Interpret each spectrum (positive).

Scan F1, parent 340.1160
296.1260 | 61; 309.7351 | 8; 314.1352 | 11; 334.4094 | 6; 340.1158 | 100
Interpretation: Tentative composition C17H19NNaO5+. Confidence 0.81. RT = 264 s.
Peak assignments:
  296.1260 C16H19NNaO3+ loss of CO2
  340.1158 precursor

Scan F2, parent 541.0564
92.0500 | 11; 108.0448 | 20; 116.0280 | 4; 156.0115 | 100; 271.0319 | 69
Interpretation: Possibly a dimer of the ion at 271.0319. Low-mass fragments fit 108.0448 C6H6NO+, 92.0500 C6H6N+. RT = 197 s

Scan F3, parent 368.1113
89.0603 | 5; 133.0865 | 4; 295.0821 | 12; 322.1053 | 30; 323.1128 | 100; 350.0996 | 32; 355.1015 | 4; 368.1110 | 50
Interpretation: Tentative composition C18H19NNaO6+. Another ion of the same compound would help confirm this. Confidence 0.80. RT = 314 s.
Peak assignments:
  89.0603 C4H9O2+
  295.0821 C15H14NNaO4+•
  322.1053 C17H17NNaO4+ loss of CH2O2
  323.1128 C17H18NNaO4+•
  350.0996 C18H17NNaO5+ loss of H2O
  368.1110 precursor

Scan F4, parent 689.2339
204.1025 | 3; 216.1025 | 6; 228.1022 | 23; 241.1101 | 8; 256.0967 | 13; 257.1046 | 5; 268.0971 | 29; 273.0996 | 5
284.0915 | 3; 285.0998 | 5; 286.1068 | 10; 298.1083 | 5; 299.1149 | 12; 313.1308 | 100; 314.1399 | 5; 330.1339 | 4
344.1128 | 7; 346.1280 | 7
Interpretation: Formula candidates: C36H37N2O12+ (score 0.15, explains 100%). RT = 316 s

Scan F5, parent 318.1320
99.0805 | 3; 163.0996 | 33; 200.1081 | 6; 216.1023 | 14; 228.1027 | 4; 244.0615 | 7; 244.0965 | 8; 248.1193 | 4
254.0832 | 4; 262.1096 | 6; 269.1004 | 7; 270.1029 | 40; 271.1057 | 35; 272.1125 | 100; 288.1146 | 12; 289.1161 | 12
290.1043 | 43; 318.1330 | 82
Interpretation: Tentative composition C17H20NO5+. A better scan would help confirm this. Much of the strong signal is not assigned to this ion. RT = 316 s

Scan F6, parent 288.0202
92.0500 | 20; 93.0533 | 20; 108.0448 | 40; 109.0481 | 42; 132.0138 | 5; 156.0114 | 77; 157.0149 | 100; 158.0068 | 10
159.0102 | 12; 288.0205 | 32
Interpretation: The ion is C10H11ClN3O3S+. Confidence 0.92. RT = 216 s.
Peak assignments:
  92.0500 C6H6N+
  108.0448 C6H6NO+
  156.0114 C6H6NO2S+
  159.0102 C4H5N3O2S+•
  288.0205 precursor

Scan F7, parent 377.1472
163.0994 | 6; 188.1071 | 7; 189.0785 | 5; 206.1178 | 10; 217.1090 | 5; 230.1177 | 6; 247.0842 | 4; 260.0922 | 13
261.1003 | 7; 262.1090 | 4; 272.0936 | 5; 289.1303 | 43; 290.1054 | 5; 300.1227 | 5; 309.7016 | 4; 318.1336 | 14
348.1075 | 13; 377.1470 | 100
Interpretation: Likely metal adduct ion. Confidence 0.53. RT = 219 s

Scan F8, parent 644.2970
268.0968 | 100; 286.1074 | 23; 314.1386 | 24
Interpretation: [2M+NH4]+ of C18H19NO4, probably 2-[4-(Diethylamino)-2-hydroxybenzoyl]benzoic acid, CCN(CC)c1ccc(C(=O)c2ccccc2C(=O)O)c(O)c1. Class: Benzene and substituted derivatives. Another ion of the same compound would help confirm this. Confidence 0.73. RT = 319 s.
Peak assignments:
  268.0968 C16H14NO3+
  286.1074 C16H16NO4+ (*N(CC)c1ccc(C(=O)c2ccccc2C(=O)O)c(O)c1)
  314.1386 C18H20NO4+

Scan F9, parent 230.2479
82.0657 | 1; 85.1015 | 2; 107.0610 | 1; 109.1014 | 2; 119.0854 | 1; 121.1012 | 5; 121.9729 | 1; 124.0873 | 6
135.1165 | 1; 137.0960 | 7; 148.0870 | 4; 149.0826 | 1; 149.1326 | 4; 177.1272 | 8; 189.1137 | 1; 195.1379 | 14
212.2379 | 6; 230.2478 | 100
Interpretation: Tentative composition C14H32NO+. RT = 258 s

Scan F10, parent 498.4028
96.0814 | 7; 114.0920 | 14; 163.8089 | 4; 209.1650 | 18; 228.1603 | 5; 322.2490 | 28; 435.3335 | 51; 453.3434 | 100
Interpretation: Low-mass fragments fit 114.0920 C6H12NO+, 96.0814 C6H10N+. RT = 199 s

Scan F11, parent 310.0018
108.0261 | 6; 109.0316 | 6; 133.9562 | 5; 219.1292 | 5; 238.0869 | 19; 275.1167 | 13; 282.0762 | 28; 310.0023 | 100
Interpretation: The ion is C10H10ClN3NaO3S+. Another ion of the same compound would help confirm this. RT = 216 s

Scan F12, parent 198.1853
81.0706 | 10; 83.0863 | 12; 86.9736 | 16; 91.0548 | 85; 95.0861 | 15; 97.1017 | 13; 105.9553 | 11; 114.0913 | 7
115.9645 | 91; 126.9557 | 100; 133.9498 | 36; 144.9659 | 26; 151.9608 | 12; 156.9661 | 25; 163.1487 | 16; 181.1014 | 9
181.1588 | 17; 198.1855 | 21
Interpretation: Tentative composition C12H24NO+. Much of the strong signal is not assigned to this ion. RT = 261 s

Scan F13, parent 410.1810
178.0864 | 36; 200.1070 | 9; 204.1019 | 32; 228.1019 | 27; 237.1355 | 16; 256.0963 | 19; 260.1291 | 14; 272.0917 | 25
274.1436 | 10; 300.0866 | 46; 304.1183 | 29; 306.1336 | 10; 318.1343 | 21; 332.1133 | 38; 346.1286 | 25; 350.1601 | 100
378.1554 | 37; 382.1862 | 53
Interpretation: C20H28NO8+; most likely C20H27NO8 as [M+H]+. No structure assigned. Confidence 0.84. RT = 245 s.
Peak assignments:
  178.0864 C10H12NO2+
  200.1070 C13H14NO+
  204.1019 C12H14NO2+
  228.1019 C14H14NO2+
  260.1291 C15H18NO3+
  274.1436 C16H20NO3+
  304.1183 C16H18NO5+
  306.1336 C16H20NO5+
  318.1343 C17H20NO5+ loss of C3H8O3
  332.1133 C17H18NO6+ loss of C3H10O2
  346.1286 C18H20NO6+ loss of C2H8O2
  350.1601 C18H24NO6+ loss of C2H4O2
  378.1554 C19H24NO7+ loss of CH4O
  382.1862 C19H28NO7+ loss of CO

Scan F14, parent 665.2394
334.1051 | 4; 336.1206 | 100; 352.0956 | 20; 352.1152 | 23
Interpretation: Formula candidates: C39H37O10+ (score 0.42, explains 100%). RT = 318 s

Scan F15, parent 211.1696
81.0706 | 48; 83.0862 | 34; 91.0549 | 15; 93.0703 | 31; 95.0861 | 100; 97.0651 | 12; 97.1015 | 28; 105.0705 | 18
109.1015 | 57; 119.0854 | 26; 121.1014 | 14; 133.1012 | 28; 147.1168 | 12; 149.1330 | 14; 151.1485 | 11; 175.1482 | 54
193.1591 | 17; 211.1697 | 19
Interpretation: Likely the lipid FA 13:1;O (C13H24O3, [M+H-H2O]+). Confidence 0.72. RT = 306 s.
Peak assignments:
  81.0706 C6H9+
  83.0862 C6H11+
  91.0549 C7H7+
  93.0703 C7H9+
  95.0861 C7H11+
  97.0651 C6H9O+
  97.1015 C7H13+
  105.0705 C8H9+
  109.1015 C8H13+
  121.1014 C9H13+ loss of C4H10O2
  133.1012 C10H13+ loss of C3H10O2
  147.1168 C11H15+ loss of C2H8O2
  149.1330 C11H17+ loss of C2H6O2
  151.1485 C11H19+ loss of C2H4O2
  175.1482 C13H19+ loss of 2 H2O
  193.1591 C13H21O+ loss of H2O
  211.1697 precursor

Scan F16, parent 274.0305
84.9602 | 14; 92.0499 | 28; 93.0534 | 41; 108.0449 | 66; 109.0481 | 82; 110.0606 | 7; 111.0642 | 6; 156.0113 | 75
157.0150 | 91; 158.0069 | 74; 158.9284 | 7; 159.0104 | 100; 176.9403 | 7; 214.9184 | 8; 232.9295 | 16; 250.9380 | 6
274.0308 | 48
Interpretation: Low-mass fragments fit 108.0449 C6H6NO+, 92.0499 C6H6N+. RT = 199 s

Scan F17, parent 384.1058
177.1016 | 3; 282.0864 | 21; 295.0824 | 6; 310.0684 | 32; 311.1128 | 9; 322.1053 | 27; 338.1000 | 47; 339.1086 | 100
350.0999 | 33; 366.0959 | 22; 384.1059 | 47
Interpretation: Neutral losses: H2O to 366.0959. Formula candidates: C18H19NNaO7+ (score 0.46, explains 94%); C13H23NO10P+ (score 0.44, explains 94%). RT = 316 s

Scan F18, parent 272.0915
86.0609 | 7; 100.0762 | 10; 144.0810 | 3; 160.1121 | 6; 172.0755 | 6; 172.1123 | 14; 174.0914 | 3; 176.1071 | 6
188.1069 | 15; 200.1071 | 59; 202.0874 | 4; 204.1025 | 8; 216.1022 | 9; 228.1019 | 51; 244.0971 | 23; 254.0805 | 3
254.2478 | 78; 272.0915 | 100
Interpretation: Neutral losses: CO to 244.0971, CO2 to 228.1019. Low-mass fragments fit 172.1123 C12H14N+, 100.0762 C5H10NO+, 86.0609 C4H8NO+. RT = 264 s

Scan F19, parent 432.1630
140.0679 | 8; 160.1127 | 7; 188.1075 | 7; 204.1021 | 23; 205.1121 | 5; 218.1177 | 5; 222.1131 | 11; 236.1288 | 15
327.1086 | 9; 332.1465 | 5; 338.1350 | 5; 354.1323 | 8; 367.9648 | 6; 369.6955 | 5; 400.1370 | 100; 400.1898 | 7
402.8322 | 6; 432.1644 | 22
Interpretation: C20H27NNaO8+; most likely C20H27NO8 as [M+Na]+. No structure assigned. Another ion of the same compound would help confirm this. Confidence 0.79. RT = 245 s.
Peak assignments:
  140.0679 C5H11NNaO2+
  160.1127 C11H14N+
  188.1075 C12H14NO+
  204.1021 C12H14NO2+
  218.1177 C13H16NO2+
  222.1131 C12H16NO3+
  236.1288 C13H18NO3+
  327.1086 C15H19O8+
  332.1465 C16H23NNaO5+
  354.1323 C18H21NNaO5+ loss of C2H6O3
  400.1370 C19H23NNaO7+ loss of CH4O
  432.1644 precursor

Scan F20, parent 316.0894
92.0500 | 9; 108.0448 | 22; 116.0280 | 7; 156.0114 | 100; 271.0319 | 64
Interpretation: Neutral losses: C2H7N to 271.0319. Low-mass fragments fit 108.0448 C6H6NO+, 92.0500 C6H6N+. RT = 198 s

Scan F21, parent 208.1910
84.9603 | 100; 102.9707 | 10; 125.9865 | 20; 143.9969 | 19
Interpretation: Tentative composition C10H26NO3+. The call may need more than this one scan. Much of the strong signal is not assigned to this ion. RT = 213 s

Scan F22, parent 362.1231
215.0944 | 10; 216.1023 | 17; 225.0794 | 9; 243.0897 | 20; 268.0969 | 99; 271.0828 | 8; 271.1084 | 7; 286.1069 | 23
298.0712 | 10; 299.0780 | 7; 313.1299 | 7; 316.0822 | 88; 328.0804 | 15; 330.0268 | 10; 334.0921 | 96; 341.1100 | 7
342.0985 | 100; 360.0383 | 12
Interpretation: Tentative composition C18H20NO7+. Confidence 0.55. RT = 317 s.
Peak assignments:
  215.0944 C13H13NO2+•
  216.1023 C13H14NO2+
  243.0897 C14H13NO3+•
  268.0969 C16H14NO3+ loss of C2H6O4
  271.0828 C12H15O7+ loss of C6H5N
  298.0712 C16H12NO5+ loss of C2H8O2
  316.0822 C16H14NO6+ loss of C2H6O
  334.0921 C16H16NO7+ loss of C2H4

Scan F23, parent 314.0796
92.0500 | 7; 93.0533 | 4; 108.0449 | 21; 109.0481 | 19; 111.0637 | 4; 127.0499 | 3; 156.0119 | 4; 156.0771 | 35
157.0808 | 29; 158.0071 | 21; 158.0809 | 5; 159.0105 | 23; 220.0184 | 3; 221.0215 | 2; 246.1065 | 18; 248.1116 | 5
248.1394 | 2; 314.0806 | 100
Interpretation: Low-mass fragments fit 156.0771 C6H10N3O2+, 108.0449 C6H6NO+, 92.0500 C6H6N+. RT = 245 s

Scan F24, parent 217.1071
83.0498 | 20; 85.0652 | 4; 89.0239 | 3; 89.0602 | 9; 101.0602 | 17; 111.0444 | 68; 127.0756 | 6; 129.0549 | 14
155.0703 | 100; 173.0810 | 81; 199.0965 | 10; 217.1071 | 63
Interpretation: [M+H]+ of C10H16O5; best candidate, uncertain: Lactone G (AA-DEG), O=C1CCCCC(=O)OCCOCCO1. Confidence 0.62. RT = 209 s.
Structure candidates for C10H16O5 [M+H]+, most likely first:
  Lactone G (AA-DEG), O=C1CCCCC(=O)OCCOCCO1 (62%)
  something else (38%)
Peak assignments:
  83.0498 C5H7O+
  89.0602 C4H9O2+
  101.0602 C5H9O2+
  111.0444 C6H7O2+
  127.0756 C7H11O2+ loss of C3H6O3
  129.0549 C6H9O3+ loss of C4H8O2
  155.0703 C8H11O3+ loss of C2H6O2
  173.0810 C8H13O4+ loss of C2H4O
  199.0965 C10H15O4+ loss of H2O
  217.1071 precursor

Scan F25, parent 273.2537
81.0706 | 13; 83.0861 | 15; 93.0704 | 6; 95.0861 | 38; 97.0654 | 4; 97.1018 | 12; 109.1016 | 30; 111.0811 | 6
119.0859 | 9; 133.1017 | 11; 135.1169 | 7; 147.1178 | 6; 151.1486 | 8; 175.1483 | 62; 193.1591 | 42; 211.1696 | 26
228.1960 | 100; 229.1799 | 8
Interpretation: Neutral losses: C2H7N to 228.1960. Low-mass fragments fit 97.1018 C7H13+, 83.0861 C6H11+. Formula candidates: C15H33N2O2+ (score 0.15, explains 69%). RT = 279 s

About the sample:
Mass spectrometer: Q Exactive
Preparation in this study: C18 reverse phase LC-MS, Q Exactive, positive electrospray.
Sample metadata: run type: pooled QC; method: C18 reverse phase, positive mode, Q Exactive
Data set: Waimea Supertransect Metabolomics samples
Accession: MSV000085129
